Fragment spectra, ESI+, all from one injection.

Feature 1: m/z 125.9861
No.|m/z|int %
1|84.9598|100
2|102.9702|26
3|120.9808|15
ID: Probably not a sample metabolite as such: calcium adduct ion, CaC3H4NO2+. It comes off at 2.7 min.

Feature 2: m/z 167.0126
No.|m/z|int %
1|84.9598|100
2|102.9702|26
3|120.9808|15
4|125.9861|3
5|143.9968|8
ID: Likely inorganic or metal-containing ion. It comes off at 2.7 min.

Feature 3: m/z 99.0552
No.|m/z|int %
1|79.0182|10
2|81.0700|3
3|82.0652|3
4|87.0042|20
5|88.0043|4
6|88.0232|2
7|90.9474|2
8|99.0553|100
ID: Composition C4H7N2O+; not identified further. A better scan would help confirm this. It comes off at 2.9 min.

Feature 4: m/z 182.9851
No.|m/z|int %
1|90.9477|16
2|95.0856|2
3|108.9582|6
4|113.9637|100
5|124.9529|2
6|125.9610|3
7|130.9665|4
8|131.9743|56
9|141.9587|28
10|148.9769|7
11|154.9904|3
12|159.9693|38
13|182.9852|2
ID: Likely inorganic or metal-containing ion. It comes off at 2.9 min.

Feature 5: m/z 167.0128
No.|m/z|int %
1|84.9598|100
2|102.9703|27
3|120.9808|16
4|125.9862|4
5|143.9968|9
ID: Likely inorganic or metal-containing ion. It comes off at 2.9 min.

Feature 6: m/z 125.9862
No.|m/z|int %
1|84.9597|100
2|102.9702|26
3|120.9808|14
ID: Probably not a sample metabolite as such: calcium adduct ion, CaC3H4NO2+. It comes off at 2.9 min.

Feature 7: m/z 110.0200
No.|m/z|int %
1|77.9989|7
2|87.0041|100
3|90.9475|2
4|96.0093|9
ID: Probably not a sample metabolite as such: magnesium adduct ion, MgC2H4N3O+. It comes off at 3.0 min.

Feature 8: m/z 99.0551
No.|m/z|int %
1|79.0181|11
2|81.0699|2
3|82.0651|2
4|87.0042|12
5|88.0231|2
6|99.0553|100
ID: Composition C4H7N2O+; not identified further. A better scan would help confirm this. It comes off at 3.0 min.

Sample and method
Species: Homo sapiens
MS platform: Q Exactive
Preparation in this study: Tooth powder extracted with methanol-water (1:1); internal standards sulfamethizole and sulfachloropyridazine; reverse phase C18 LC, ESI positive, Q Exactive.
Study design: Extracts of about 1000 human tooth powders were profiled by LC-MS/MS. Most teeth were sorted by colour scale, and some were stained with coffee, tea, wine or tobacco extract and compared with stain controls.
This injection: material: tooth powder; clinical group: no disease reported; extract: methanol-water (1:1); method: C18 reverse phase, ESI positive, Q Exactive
Study: phase2 1000 teeth
Tags: Teeth, Stains
